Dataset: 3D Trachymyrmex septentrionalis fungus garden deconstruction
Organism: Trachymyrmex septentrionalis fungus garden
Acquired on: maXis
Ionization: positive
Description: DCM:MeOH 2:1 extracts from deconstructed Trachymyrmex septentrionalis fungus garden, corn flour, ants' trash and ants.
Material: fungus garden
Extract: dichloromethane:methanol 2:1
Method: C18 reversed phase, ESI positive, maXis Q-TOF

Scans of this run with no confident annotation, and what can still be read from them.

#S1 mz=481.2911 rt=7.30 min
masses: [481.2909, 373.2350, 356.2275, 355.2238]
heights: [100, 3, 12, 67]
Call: C28H42NaO5+; most likely C28H42O5 as [M+Na]+. No structure assigned. Class: Prenol lipids. This scan alone may not settle the call.
Fragment ions: 481.2909: C28H42NaO5+ precursor; 373.2350: C21H34NaO4+ (loss of C7H8O); 355.2238: C21H32NaO3+ (loss of C7H10O2)
Structure candidates for C28H42O5 [M+Na]+, most likely first: Chaxine B, CC(C)C(C)C=CC(C)C1CCC2C(=CC(=O)OC3(C)CCC(O)CC3=O)C(=O)CCC21C (0.29); CC(C)C(C)C=CC(C)C1CCC2C(=CC(=O)OC3CCC(C)(O)C(=O)C3)C(=O)CCC21C (0.04); other (0.67)

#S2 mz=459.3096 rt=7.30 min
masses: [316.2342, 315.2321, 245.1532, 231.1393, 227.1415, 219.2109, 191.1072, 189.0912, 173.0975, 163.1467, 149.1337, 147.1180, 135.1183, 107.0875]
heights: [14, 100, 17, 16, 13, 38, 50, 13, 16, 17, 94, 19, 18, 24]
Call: C28H43O5+; most likely C28H42O5 as [M+H]+. No structure assigned.
Fragment ions: 315.2321: C21H31O2+ (loss of C7H12O3); 245.1532: C16H21O2+; 231.1393: C15H19O2+; 219.2109: C16H27+; 191.1072: C12H15O2+; 189.0912: C12H13O2+; 173.0975: C12H13O+; 149.1337: C11H17+; 147.1180: C11H15+; 135.1183: C10H15+
Structure candidates for C28H42O5 [M+H]+, most likely first: Chaxine B, CC(C)C(C)C=CC(C)C1CCC2C(=CC(=O)OC3(C)CCC(O)CC3=O)C(=O)CCC21C (0.19); other (0.81)

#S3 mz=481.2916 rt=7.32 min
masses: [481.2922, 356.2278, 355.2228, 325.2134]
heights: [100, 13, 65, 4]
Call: Best ion formula, uncertain: C28H42NaO5+. This scan alone may not settle the call.

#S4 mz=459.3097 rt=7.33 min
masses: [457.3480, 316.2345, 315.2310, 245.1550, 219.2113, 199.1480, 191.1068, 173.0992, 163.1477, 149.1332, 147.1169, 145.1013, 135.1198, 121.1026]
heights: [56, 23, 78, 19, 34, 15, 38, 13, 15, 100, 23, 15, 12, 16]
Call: C28H43O5+; most likely C28H42O5 as [M+H]+. No structure assigned. This scan alone may not settle the call.
Fragment ions: 315.2310: C21H31O2+ (loss of C7H12O3); 245.1550: C16H21O2+; 219.2113: C16H27+; 199.1480: C15H19+; 191.1068: C12H15O2+; 163.1477: C12H19+; 149.1332: C11H17+; 147.1169: C11H15+; 145.1013: C11H13+; 121.1026: C9H13+
Structure candidates for C28H42O5 [M+H]+, most likely first: Chaxine B, CC(C)C(C)C=CC(C)C1CCC2C(=CC(=O)OC3(C)CCC(O)CC3=O)C(=O)CCC21C (0.15); other (0.85)

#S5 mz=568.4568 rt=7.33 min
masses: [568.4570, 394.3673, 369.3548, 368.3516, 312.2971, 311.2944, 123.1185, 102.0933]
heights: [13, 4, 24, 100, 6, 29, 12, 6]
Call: C33H62NO6+; most likely C33H61NO6 as [M+H]+. No structure assigned.
Fragment ions: 568.4570: C33H62NO6+ precursor; 394.3673: C25H48NO2+ (loss of C8H14O4); 368.3516: C23H46NO2+; 311.2944: C20H39O2+
Structure candidates for C33H61NO6 [M+H]+, most likely first: CCCCCCCCCCCCCCCCCC(=O)OCCN1C(C)(C)CC(OC(=O)CCC(=O)O)CC1(C)C (in silico) (0.21); other (0.79)

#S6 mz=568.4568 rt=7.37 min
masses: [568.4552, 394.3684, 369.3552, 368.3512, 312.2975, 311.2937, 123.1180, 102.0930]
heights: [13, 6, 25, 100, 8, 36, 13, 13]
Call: C33H62NO6+; most likely C33H61NO6 as [M+H]+. No structure assigned.
Fragment ions: 568.4552: C33H62NO6+ precursor; 394.3684: C25H48NO2+ (loss of C8H14O4); 368.3512: C23H46NO2+; 311.2937: C20H39O2+; 123.1180: C9H15+
Structure candidates for C33H61NO6 [M+H]+, most likely first: CCCCCCCCCCCCCCCCCC(=O)OCCN1C(C)(C)CC(OC(=O)CCC(=O)O)CC1(C)C (in silico) (0.21); other (0.79)

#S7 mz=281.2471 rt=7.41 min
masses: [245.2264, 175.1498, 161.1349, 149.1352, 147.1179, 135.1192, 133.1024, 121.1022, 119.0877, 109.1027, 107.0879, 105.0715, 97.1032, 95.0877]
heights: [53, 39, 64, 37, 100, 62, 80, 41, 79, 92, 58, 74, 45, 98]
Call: The ion is C18H33O2+. Another ion of the same compound would help confirm this. Much of the strong signal is not assigned to this ion.

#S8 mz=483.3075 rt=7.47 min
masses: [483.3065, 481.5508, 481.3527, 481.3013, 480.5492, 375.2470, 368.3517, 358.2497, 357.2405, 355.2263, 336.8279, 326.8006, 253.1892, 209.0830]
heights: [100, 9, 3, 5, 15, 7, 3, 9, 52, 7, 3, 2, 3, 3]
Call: Best ion formula, uncertain: C28H44NaO5+.
Fragment ions: 483.3065: C28H44NaO5+ precursor; 357.2405: C21H34NaO3+ (loss of C7H10O2); 209.0830: C11H13O4+
Structure candidates for C28H44O5 [M+Na]+, most likely first: Chaxine D, CC(C)C(C)CCC(C)C1CCC2C(=CC(=O)OC3(C)CCC(O)CC3=O)C(=O)CCC21C (0.10); other (0.90)

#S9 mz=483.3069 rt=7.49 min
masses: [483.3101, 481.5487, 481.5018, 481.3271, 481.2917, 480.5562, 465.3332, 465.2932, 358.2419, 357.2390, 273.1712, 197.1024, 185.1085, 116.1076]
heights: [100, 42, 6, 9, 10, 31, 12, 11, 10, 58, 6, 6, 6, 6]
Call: Best ion formula, uncertain: C28H44NaO5+. This scan alone may not settle the call.

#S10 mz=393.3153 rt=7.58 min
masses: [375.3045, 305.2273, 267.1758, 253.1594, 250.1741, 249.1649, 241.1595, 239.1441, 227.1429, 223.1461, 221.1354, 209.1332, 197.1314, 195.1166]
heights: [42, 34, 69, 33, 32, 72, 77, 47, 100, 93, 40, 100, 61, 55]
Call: Best ion formula, uncertain: C28H41O+.
Fragment ions: 375.3045: C28H39+ (loss of H2O); 305.2273: C23H29+ (loss of C5H12O); 267.1758: C19H23O+ (loss of C9H18); 253.1594: C18H21O+ (loss of C10H20); 250.1741: C19H22+•; 249.1649: C19H21+ (loss of C9H20O); 241.1595: C17H21O+ (loss of C11H20); 239.1441: C17H19O+ (loss of C11H22); 227.1429: C16H19O+ (loss of C12H22); 209.1332: C16H17+ (loss of C12H24O); 195.1166: C15H15+ (loss of C13H26O)

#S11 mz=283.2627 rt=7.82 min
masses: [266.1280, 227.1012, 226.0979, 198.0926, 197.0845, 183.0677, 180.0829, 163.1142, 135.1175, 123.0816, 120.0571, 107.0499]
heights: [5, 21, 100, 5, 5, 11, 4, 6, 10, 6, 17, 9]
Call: Best ion formula, uncertain: C18H35O2+. Much of the strong signal is not assigned to this ion.

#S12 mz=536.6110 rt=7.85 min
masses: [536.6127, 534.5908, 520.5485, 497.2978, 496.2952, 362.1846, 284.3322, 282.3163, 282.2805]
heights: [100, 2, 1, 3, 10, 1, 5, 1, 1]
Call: Best ion formula, uncertain: C37H78N+.

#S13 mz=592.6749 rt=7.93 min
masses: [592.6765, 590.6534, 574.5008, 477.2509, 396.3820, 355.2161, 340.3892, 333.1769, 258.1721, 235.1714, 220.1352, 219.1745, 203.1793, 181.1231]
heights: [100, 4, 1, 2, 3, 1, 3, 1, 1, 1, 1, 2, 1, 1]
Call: The ion is C41H86N+. This scan alone may not settle the call.

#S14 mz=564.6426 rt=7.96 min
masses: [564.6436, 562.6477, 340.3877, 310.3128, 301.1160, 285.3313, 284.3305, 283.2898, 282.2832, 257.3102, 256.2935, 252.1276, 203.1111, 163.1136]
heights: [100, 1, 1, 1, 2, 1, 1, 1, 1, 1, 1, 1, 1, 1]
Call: Best ion formula, uncertain: C39H82N+.

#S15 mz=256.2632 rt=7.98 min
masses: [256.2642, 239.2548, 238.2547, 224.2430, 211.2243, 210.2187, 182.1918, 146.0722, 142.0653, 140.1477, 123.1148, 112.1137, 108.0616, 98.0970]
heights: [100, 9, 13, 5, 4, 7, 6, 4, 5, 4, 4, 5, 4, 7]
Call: C16H34NO+; most likely C16H33NO as [M+H]+. No structure assigned.

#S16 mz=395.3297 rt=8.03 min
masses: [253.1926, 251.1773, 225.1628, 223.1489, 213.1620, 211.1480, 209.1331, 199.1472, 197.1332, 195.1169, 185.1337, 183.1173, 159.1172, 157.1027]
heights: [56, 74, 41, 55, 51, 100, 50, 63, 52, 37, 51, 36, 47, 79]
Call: The ion is C28H43O+.

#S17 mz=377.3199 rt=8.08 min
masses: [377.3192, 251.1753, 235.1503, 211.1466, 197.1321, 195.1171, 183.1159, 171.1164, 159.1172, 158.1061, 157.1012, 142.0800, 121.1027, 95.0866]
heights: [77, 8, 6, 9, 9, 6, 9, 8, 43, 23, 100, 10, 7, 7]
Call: Best ion formula, uncertain: C28H41+. This scan alone may not settle the call.
Fragment ions: 377.3192: C28H41+ precursor; 235.1503: C18H19+ (loss of C10H22); 197.1321: C15H17+ (loss of C13H24); 195.1171: C15H15+ (loss of C13H26); 171.1164: C13H15+; 159.1172: C12H15+; 157.1012: C12H13+; 95.0866: C7H11+

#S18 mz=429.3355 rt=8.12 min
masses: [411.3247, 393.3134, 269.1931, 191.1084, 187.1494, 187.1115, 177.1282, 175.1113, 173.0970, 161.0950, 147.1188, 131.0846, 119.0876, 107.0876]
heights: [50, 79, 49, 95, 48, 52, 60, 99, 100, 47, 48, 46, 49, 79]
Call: C28H45O3+; most likely C28H44O3 as [M+H]+. No structure assigned. Class: Steroids and steroid derivatives.
Fragment ions: 411.3247: C28H43O2+ (loss of H2O); 191.1084: C12H15O2+; 187.1494: C14H19+; 187.1115: C13H15O+; 177.1282: C12H17O+; 175.1113: C12H15O+; 173.0970: C12H13O+
Structure candidates for C28H44O3 [M+H]+, most likely first: Ergosterol peroxide, CC(C)C(C)C=CC(C)C1CCC2C1(C)CCC1C23C=CC2(CC(O)CCC12C)OO3 (0.30); CC(C)CC=CC(C)C1CCC2C1(C)CCC1C23C=CC2(CC(C)(O)CCC12C)OO3 (0.09); CC(C)C(C)C=CC(C)C1CCC2(C)C1CCC1C3(C)CCC(O)CC34C=CC12OO4 (0.04); other (0.57)

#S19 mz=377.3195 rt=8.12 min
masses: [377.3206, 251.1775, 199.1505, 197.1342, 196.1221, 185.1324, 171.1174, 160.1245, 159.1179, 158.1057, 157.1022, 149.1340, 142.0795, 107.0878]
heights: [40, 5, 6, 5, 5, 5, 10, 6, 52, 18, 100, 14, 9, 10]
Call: Best ion formula, uncertain: C28H41+.
Fragment ions: 377.3206: C28H41+ precursor; 197.1342: C15H17+ (loss of C13H24); 185.1324: C14H17+ (loss of C14H24); 171.1174: C13H15+; 159.1179: C12H15+; 157.1022: C12H13+; 149.1340: C11H17+

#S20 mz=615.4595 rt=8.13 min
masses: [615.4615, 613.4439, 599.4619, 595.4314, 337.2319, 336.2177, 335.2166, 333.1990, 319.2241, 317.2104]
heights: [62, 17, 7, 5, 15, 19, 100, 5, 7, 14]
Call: Best ion formula, uncertain: C36H64NaO6+. This scan alone may not settle the call.

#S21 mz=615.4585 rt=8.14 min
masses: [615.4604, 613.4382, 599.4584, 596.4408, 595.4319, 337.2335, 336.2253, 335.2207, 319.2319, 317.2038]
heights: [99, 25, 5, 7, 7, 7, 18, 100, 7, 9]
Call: Best ion formula, uncertain: C36H64NaO6+. This scan alone may not settle the call.

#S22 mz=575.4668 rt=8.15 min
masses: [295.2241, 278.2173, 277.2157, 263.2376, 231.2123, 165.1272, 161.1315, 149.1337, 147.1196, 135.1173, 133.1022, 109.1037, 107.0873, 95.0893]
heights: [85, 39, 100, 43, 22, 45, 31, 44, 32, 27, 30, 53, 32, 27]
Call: Best ion formula, uncertain: C36H63O5+. This scan alone may not settle the call.

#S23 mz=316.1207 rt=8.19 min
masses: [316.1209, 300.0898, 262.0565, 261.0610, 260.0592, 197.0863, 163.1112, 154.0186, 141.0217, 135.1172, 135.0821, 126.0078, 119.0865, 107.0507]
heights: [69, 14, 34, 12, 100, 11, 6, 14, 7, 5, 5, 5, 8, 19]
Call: [M+H]+ of C17H18ClN3O, probably Bumetrizole, Cc1cc(-n2nc3ccc(Cl)cc3n2)c(O)c(C(C)(C)C)c1.
Fragment ions: 316.1209: C17H19ClN3O+ precursor; 300.0898: C16H15ClN3O+ (loss of CH4); 260.0592: C13H11ClN3O+ (loss of C4H8); 154.0186: C8H7ClO+•; 141.0217: C6H6ClN2+ (loss of C11H13NO); 135.1172: C10H15+ (loss of C7H4ClN3O); 119.0865: C9H11+ (loss of C8H8ClN3O)
Structure candidates for C17H18ClN3O [M+H]+, most likely first: Bumetrizole, Cc1cc(-n2nc3ccc(Cl)cc3n2)c(O)c(C(C)(C)C)c1 (0.88); other (0.12)

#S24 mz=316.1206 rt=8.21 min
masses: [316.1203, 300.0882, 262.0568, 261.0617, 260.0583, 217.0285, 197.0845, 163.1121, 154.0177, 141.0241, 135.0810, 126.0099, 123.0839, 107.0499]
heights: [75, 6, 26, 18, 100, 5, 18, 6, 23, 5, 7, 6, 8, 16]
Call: [M+H]+ of C17H18ClN3O, probably Bumetrizole, Cc1cc(-n2nc3ccc(Cl)cc3n2)c(O)c(C(C)(C)C)c1. Class: Azoles.
Fragment ions: 316.1203: C17H19ClN3O+ precursor; 260.0583: C13H11ClN3O+ (loss of C4H8); 197.0845: C10H14ClN2+ (loss of C7H5NO); 163.1121: C11H15O+ (loss of C6H4ClN3); 154.0177: C6H5ClN3+ (loss of C11H14O); 135.0810: C9H11O+ (loss of C8H8ClN3); 126.0099: C6H5ClN+ (loss of C11H14N2O); 107.0499: C7H7O+
Structure candidates for C17H18ClN3O [M+H]+, most likely first: Bumetrizole, Cc1cc(-n2nc3ccc(Cl)cc3n2)c(O)c(C(C)(C)C)c1 (0.88); other (0.12)

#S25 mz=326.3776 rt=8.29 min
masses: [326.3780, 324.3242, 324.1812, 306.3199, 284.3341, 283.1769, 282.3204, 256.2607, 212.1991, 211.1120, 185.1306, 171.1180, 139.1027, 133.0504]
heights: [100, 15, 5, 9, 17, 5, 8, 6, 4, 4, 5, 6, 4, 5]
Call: Best ion formula, uncertain: C22H48N+.

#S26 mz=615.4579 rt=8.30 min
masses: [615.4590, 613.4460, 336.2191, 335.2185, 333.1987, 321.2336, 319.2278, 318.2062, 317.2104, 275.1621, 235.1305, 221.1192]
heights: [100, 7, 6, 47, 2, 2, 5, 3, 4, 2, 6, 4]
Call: Best ion formula, uncertain: C36H64NaO6+.
Fragment ions: 615.4590: C36H64NaO6+ precursor; 335.2185: C18H32NaO4+; 319.2278: C20H31O3+; 275.1621: C15H24NaO3+; 235.1305: C12H20NaO3+; 221.1192: C13H17O3+

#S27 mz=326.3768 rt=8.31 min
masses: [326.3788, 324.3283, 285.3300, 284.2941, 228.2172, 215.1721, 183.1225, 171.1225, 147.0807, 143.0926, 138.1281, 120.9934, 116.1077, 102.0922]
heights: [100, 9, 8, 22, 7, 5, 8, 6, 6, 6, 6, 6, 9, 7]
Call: Best ion formula, uncertain: C22H48N+. This scan alone may not settle the call.

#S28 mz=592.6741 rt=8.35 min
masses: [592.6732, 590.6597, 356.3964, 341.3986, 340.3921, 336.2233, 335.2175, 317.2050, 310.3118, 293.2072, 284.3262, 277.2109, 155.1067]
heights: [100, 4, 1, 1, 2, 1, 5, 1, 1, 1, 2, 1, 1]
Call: The ion is C41H86N+. This scan alone may not settle the call.

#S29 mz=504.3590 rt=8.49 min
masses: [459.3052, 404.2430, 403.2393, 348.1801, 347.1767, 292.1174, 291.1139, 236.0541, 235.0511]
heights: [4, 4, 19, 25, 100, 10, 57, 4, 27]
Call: [M+NH4]+ of C30H47O3P; best candidate, uncertain: bis(2,4-ditert-butylphenyl) ethyl phosphite, CCOP(Oc1ccc(C(C)(C)C)cc1C(C)(C)C)Oc1ccc(C(C)(C)C)cc1C(C)(C)C. This scan alone may not settle the call.
Fragment ions: 459.3052: C28H44O3P+ (loss of C2H7N); 403.2393: C24H36O3P+ (loss of C6H15N); 347.1767: C20H28O3P+ (loss of C10H23N); 291.1139: C16H20O3P+
Structure candidates for C30H47O3P [M+NH4]+, most likely first: bis(2,4-ditert-butylphenyl) ethyl phosphite, CCOP(Oc1ccc(C(C)(C)C)cc1C(C)(C)C)Oc1ccc(C(C)(C)C)cc1C(C)(C)C (0.58); other (0.42)
